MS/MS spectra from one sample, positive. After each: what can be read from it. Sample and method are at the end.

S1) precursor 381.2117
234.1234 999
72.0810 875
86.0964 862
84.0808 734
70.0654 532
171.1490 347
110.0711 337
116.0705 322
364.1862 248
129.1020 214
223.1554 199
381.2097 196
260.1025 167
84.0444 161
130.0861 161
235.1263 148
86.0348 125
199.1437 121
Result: C16H30N4NaO5+; most likely C16H30N4O5 as [M+Na]+. No structure assigned. Another ion of the same compound would help confirm this. RT = 98 s.
Annotated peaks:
  70.0654: C4H8N+
  72.0810: C4H10N+
  84.0444: C4H6NO+
  84.0808: C5H10N+
  86.0964: C5H12N+
  110.0711: C5H8N3+
  116.0705: C5H10NO2+
  129.1020: C6H13N2O+
  171.1490: C9H19N2O+
  199.1437: C10H19N2O2+
  223.1554: C11H19N4O+
  364.1862: C16H27N3NaO5+
  381.2097: precursor

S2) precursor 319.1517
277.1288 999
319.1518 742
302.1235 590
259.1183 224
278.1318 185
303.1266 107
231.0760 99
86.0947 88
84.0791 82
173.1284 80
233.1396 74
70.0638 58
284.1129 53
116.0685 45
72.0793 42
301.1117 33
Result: Ion formula probably C14H19N6O3+. A better scan would help confirm this. RT = 99 s.
Annotated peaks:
  231.0760: C12H11N2O3+
  233.1396: C12H17N4O+
  259.1183: C13H15N4O2+
  277.1288: C13H17N4O3+
  284.1129: C14H14N5O2+
  302.1235: C14H16N5O3+
  319.1518: precursor

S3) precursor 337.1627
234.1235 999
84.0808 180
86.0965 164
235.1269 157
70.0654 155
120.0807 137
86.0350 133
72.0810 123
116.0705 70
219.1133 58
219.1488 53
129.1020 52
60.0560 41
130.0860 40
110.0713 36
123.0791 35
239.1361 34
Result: Likely metal adduct ion. RT = 99 s

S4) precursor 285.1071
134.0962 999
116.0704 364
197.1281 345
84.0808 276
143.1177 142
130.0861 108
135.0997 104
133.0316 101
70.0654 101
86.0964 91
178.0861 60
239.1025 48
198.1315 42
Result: Formula candidates: C12H17N2O6+ (87% of fragment height). If right, neutral C12H16N2O6, [M+H]+. Assuming C12H17N2O6+: peaks explained: 239.1025 C11H15N2O4+, 197.1281 C10H17N2O2+, 178.0861 C10H12NO2+, 134.0962 C9H12N+, 116.0704 C5H10NO2+, 86.0964 C5H12N+, 84.0808 C5H10N+, 70.0654 C4H8N+. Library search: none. RT = 99 s

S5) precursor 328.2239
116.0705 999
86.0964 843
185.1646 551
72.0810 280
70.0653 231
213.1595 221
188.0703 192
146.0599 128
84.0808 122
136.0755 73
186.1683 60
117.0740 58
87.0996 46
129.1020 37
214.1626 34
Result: [M+H]+ of C16H29N3O4; a weak lead is Leu-Val-Pro, CC(C)CC(N)C(=O)NC(C(=O)N1CCCC1C(=O)O)C(C)C or something close to it. RT = 99 s.
Annotated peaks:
  70.0653: C4H8N+
  72.0810: C4H10N+
  84.0808: C5H10N+
  86.0964: C5H12N+
  116.0705: C5H10NO2+
  136.0755: C8H10NO+
  146.0599: C9H8NO+
  185.1646: C10H21N2O+
  213.1595: C11H21N2O2+
Candidates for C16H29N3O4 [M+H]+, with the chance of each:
  Ile-Val-Pro, CCC(C)C(N)C(=O)NC(C(=O)N1CCCC1C(=O)O)C(C)C, p=10%
  Val-Ile-Pro, CCC(C)C(NC(=O)C(N)C(C)C)C(=O)N1CCCC1C(=O)O, p=8%
  Leu-Val-Pro, CC(C)CC(N)C(=O)NC(C(=O)N1CCCC1C(=O)O)C(C)C, p=6%
  Val-Leu-Pro, CC(C)CC(NC(=O)C(N)C(C)C)C(=O)N1CCCC1C(=O)O, p=4%
  other, p=72%

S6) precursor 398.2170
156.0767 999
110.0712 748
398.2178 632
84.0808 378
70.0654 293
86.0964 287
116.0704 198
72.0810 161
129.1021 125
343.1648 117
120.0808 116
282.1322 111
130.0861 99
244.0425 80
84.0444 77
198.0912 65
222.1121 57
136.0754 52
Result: Small ions: 120.0808 C8H10N+, 116.0704 C5H10NO2+, 86.0964 C5H12N+, 84.0808 C5H10N+, 84.0444 C4H6NO+, 72.0810 C4H10N+, 70.0654 C4H8N+. Formula: undetermined. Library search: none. RT = 100 s

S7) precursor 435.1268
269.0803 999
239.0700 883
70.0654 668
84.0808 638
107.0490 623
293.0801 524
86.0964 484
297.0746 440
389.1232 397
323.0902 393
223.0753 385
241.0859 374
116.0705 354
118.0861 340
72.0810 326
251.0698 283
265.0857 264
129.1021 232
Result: Losses from the precursor: CH2O2 to 389.1232. Small ions: 118.0861 C5H12NO2+, 116.0705 C5H10NO2+, 86.0964 C5H12N+, 84.0808 C5H10N+, 72.0810 C4H10N+, 70.0654 C4H8N+. Formula: undetermined. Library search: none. RT = 100 s

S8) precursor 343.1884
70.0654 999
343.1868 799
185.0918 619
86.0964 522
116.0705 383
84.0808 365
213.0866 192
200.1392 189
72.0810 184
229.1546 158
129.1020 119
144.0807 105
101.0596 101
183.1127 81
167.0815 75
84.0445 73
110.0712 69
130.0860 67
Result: Ion formula probably C17H23N6O2+. The call may need more than this one scan. RT = 100 s.
Annotated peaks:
  70.0654: C4H8N+
  72.0810: C4H10N+
  84.0445: C4H6NO+
  84.0808: C5H10N+
  86.0964: C5H12N+
  101.0596: C5H9O2+
  110.0712: C5H8N3+
  116.0705: C5H10NO2+
  129.1020: C6H13N2O+
  144.0807: C10H10N+
  167.0815: C8H11N2O2+
  183.1127: C9H15N2O2+
  200.1392: C9H18N3O2+
  343.1868: precursor
Candidates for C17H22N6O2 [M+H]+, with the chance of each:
  NC(N)=NCCCC1NC(=O)C(Cc2c[nH]c3ccccc23)NC1=O, p=22%
  other, p=78%

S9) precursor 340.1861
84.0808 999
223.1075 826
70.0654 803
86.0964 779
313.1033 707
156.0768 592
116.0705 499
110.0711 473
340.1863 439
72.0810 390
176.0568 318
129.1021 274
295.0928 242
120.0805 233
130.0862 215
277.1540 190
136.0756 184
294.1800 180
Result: C16H26N3O5+; most likely C16H25N3O5 as [M+H]+. No structure assigned. RT = 101 s.
Annotated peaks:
  70.0654: C4H8N+
  72.0810: C4H10N+
  84.0808: C5H10N+
  86.0964: C5H12N+
  110.0711: C5H8N3+
  116.0705: C5H10NO2+
  120.0805: C8H10N+
  129.1021: C6H13N2O+
  136.0756: C8H10NO+
  156.0768: C6H10N3O2+
  176.0568: C9H8N2O2+•
  223.1075: C11H15N2O3+
  277.1540: C15H21N2O3+
  294.1800: C15H24N3O3+
  340.1863: precursor

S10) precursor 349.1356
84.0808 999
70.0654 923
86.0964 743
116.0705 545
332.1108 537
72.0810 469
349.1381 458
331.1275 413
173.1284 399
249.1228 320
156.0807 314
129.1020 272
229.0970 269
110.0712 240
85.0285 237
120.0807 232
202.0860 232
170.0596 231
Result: C17H21N2O6+; most likely C17H20N2O6 as [M+H]+. No structure assigned. RT = 102 s.
Annotated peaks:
  70.0654: C4H8N+
  72.0810: C4H10N+
  84.0808: C5H10N+
  85.0285: C4H5O2+
  86.0964: C5H12N+
  116.0705: C5H10NO2+
  120.0807: C8H10N+
  129.1020: C6H13N2O+
  156.0807: C11H10N+
  170.0596: C11H8NO+
  202.0860: C12H12NO2+
  229.0970: C13H13N2O2+
  249.1228: C13H17N2O3+
  331.1275: C17H19N2O5+
  332.1108: C17H18NO6+
  349.1381: precursor

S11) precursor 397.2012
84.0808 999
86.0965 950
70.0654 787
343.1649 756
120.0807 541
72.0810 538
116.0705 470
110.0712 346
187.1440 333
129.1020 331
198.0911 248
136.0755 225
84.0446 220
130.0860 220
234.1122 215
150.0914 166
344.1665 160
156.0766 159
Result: Small ions: 150.0914 C9H12NO+, 120.0807 C8H10N+, 116.0705 C5H10NO2+, 86.0965 C5H12N+, 84.0808 C5H10N+, 84.0446 C4H6NO+, 72.0810 C4H10N+, 70.0654 C4H8N+. Formula: undetermined. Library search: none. RT = 102 s

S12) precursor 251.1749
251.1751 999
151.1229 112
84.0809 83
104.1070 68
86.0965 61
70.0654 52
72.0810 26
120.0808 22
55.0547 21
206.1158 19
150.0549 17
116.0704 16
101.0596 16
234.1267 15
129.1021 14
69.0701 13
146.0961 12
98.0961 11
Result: Ion formula probably C14H23N2O2+. The call may need more than this one scan. RT = 103 s.
Annotated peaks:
  55.0547: C4H7+
  69.0701: C5H9+
  70.0654: C4H8N+
  72.0810: C4H10N+
  84.0809: C5H10N+
  86.0965: C5H12N+
  98.0961: C6H12N+
  101.0596: C5H9O2+
  104.1070: C5H14NO+
  116.0704: C5H10NO2+
  120.0808: C8H10N+
  129.1021: C6H13N2O+
  146.0961: C10H12N+
  150.0549: C8H8NO2+
  151.1229: C9H15N2+
  251.1751: precursor
Candidates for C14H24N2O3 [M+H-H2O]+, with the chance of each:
  tert-butyl 3-(cyclopropylcarbamoyl)piperidine-1-carboxylate, CC(C)(C)OC(=O)N1CCCC(C(=O)NC2CC2)C1, p=10%
  other, p=90%

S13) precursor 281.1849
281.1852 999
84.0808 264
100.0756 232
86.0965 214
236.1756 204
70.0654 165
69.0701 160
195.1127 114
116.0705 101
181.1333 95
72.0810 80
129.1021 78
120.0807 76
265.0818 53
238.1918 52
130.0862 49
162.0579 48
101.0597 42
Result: Ion formula probably C15H25N2O3+. RT = 103 s.
Annotated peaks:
  69.0701: C5H9+
  70.0654: C4H8N+
  72.0810: C4H10N+
  84.0808: C5H10N+
  86.0965: C5H12N+
  100.0756: C5H10NO+
  101.0597: C5H9O2+
  116.0705: C5H10NO2+
  120.0807: C8H10N+
  129.1021: C6H13N2O+
  181.1333: C10H17N2O+
  195.1127: C10H15N2O2+
  281.1852: precursor

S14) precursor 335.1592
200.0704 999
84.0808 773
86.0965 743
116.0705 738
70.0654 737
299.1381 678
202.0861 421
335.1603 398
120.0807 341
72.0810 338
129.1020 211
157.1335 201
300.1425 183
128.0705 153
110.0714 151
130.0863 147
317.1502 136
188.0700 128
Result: Ion formula probably C17H23N2O5+. RT = 103 s.
Annotated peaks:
  70.0654: C4H8N+
  72.0810: C4H10N+
  84.0808: C5H10N+
  86.0965: C5H12N+
  116.0705: C5H10NO2+
  120.0807: C8H10N+
  128.0705: C6H10NO2+
  129.1020: C6H13N2O+
  157.1335: C8H17N2O+
  188.0700: C11H10NO2+
  200.0704: C12H10NO2+
  202.0861: C12H12NO2+
  299.1381: C17H19N2O3+
  317.1502: C17H21N2O4+
  335.1603: precursor

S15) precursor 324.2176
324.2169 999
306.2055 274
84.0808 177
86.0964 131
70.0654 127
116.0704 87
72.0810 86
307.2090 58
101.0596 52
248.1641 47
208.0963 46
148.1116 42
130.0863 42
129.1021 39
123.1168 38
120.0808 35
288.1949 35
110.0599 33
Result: C18H30NO4+; most likely C18H29NO4 as [M+H]+. No structure assigned. RT = 104 s.
Annotated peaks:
  70.0654: C4H8N+
  72.0810: C4H10N+
  84.0808: C5H10N+
  86.0964: C5H12N+
  101.0596: C5H9O2+
  110.0599: C6H8NO+
  116.0704: C5H10NO2+
  120.0808: C8H10N+
  123.1168: C9H15+
  148.1116: C10H14N+
  208.0963: C11H14NO3+
  248.1641: C15H22NO2+
  288.1949: C18H26NO2+
  306.2055: C18H28NO3+
  324.2169: precursor

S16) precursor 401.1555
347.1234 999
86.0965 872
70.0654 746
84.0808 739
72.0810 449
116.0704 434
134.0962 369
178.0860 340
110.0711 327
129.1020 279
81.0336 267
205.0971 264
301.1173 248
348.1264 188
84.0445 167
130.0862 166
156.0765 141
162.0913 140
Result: Losses from the precursor: 3 H2O to 347.1234. Formula candidates: C17H25N2O9+ (92% of fragment height). If right, neutral C17H24N2O9, [M+H]+. Assuming C17H25N2O9+: assigned ions: 347.1234 C17H19N2O6+, 301.1173 C16H17N2O4+, 205.0971 C11H13N2O2+, 178.0860 C10H12NO2+, 162.0913 C10H12NO+, 134.0962 C9H12N+, 129.1020 C6H13N2O+, 116.0704 C5H10NO2+, 86.0965 C5H12N+, 84.0808 C5H10N+, 84.0445 C4H6NO+, 81.0336 C5H5O+, 72.0810 C4H10N+, 70.0654 C4H8N+. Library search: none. RT = 104 s

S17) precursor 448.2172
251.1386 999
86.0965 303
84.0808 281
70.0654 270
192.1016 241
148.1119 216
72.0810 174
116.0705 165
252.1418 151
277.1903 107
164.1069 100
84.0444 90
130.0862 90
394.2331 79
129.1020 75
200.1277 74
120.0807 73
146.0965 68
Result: Small ions: 148.1119 C10H14N+, 146.0965 C10H12N+, 120.0807 C8H10N+, 116.0705 C5H10NO2+, 86.0965 C5H12N+, 84.0808 C5H10N+, 84.0444 C4H6NO+, 72.0810 C4H10N+, 70.0654 C4H8N+. Formula: undetermined. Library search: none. RT = 105 s

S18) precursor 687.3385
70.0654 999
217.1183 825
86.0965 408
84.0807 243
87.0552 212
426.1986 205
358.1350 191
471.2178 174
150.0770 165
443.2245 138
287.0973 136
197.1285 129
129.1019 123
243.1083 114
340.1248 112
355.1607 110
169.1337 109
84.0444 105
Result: Small ions: 169.1337 C9H17N2O+, 87.0552 C3H7N2O+, 86.0965 C5H12N+, 84.0807 C5H10N+, 84.0444 C4H6NO+, 70.0654 C4H8N+. Formula: undetermined. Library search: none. RT = 105 s

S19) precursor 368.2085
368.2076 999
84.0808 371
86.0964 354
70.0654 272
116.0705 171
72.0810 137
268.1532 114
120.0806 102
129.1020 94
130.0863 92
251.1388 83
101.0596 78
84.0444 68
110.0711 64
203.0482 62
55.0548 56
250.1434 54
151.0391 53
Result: Small ions: 120.0806 C8H10N+, 116.0705 C5H10NO2+, 86.0964 C5H12N+, 84.0808 C5H10N+, 84.0444 C4H6NO+, 72.0810 C4H10N+, 70.0654 C4H8N+, 55.0548 C4H7+. Formula: undetermined. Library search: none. RT = 106 s

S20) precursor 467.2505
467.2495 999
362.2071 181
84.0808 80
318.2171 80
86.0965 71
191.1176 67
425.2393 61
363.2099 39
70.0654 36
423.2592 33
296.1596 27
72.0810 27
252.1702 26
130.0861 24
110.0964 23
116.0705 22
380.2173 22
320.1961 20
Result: Ion formula probably C22H35N4O7+. RT = 106 s.
Annotated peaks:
  70.0654: C4H8N+
  72.0810: C4H10N+
  84.0808: C5H10N+
  86.0965: C5H12N+
  110.0964: C7H12N+
  116.0705: C5H10NO2+
  191.1176: C11H15N2O+
  252.1702: C13H22N3O2+
  296.1596: C14H22N3O4+
  318.2171: C18H28N3O2+
  320.1961: C17H26N3O3+
  362.2071: C19H28N3O4+
  380.2173: C19H30N3O5+
  423.2592: C21H35N4O5+
  425.2393: C20H33N4O6+
  467.2495: precursor

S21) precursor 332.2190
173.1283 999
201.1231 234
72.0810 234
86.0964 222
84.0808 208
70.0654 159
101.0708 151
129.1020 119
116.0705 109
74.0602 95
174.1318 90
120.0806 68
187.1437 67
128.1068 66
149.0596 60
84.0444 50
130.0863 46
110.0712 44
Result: C15H30N3O5+; most likely C15H29N3O5 as [M+H]+. No structure assigned. RT = 107 s.
Annotated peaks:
  70.0654: C4H8N+
  72.0810: C4H10N+
  74.0602: C3H8NO+
  84.0444: C4H6NO+
  84.0808: C5H10N+
  86.0964: C5H12N+
  101.0708: C4H9N2O+
  110.0712: C5H8N3+
  116.0705: C5H10NO2+
  120.0806: C8H10N+
  128.1068: C7H14NO+
  129.1020: C6H13N2O+
  149.0596: C9H9O2+
  173.1283: C8H17N2O2+
  187.1437: C9H19N2O2+
  201.1231: C9H17N2O3+
Candidates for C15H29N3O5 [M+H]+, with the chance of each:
  Thr-Val-Leu, CC(C)CC(NC(=O)C(NC(=O)C(N)C(C)O)C(C)C)C(=O)O, p=20%
  Thr-Val-Ile, CCC(C)C(NC(=O)C(NC(=O)C(N)C(C)O)C(C)C)C(=O)O, p=14%
  other, p=66%

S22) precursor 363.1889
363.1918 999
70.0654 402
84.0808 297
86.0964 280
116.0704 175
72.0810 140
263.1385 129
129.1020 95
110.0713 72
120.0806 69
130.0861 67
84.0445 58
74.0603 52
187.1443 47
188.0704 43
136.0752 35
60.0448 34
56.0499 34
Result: Small ions: 120.0806 C8H10N+, 116.0704 C5H10NO2+, 86.0964 C5H12N+, 84.0808 C5H10N+, 84.0445 C4H6NO+, 74.0603 C3H8NO+, 72.0810 C4H10N+, 70.0654 C4H8N+, 60.0448 C2H6NO+, 56.0499 C3H6N+. Formula: undetermined. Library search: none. RT = 108 s

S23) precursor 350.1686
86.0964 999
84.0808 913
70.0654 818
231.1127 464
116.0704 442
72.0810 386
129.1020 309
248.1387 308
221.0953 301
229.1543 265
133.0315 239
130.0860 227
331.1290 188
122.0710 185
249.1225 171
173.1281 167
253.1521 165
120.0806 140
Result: Ion formula probably C17H24N3O5+. RT = 109 s.
Annotated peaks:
  70.0654: C4H8N+
  72.0810: C4H10N+
  84.0808: C5H10N+
  86.0964: C5H12N+
  116.0704: C5H10NO2+
  120.0806: C8H10N+
  122.0710: C6H8N3+
  129.1020: C6H13N2O+
  173.1281: C8H17N2O2+
  221.0953: C16H13O+
  229.1543: C11H21N2O3+
  231.1127: C13H15N2O2+
  248.1387: C13H18N3O2+
  249.1225: C13H17N2O3+

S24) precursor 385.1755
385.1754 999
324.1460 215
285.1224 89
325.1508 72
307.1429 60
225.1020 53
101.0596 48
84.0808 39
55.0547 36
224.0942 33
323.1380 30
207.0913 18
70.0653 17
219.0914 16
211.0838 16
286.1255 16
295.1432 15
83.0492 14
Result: Small ions: 84.0808 C5H10N+, 70.0653 C4H8N+, 55.0547 C4H7+. Formula: undetermined. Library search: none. RT = 109 s

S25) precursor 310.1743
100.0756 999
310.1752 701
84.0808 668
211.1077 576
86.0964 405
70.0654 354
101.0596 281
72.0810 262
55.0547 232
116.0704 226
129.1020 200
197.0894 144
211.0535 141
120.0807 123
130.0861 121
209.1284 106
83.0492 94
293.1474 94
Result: C13H25N3NaO4+; most likely C13H25N3O4 as [M+Na]+. No structure assigned. A better scan would help confirm this. RT = 109 s.
Annotated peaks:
  55.0547: C4H7+
  70.0654: C4H8N+
  72.0810: C4H10N+
  83.0492: C5H7O+
  84.0808: C5H10N+
  86.0964: C5H12N+
  100.0756: C5H10NO+
  101.0596: C5H9O2+
  116.0704: C5H10NO2+
  120.0807: C8H10N+
  129.1020: C6H13N2O+
  197.0894: C7H14N2NaO3+
  209.1284: C11H17N2O2+
  211.1077: C10H15N2O3+
  293.1474: C13H22N2NaO4+
  310.1752: precursor

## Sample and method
Organism: Mus musculus
Instrument: Q Exactive
Method: C18 UHPLC, Q Exactive, positive mode
Material: feces
Strain: C57BL/6N
Title: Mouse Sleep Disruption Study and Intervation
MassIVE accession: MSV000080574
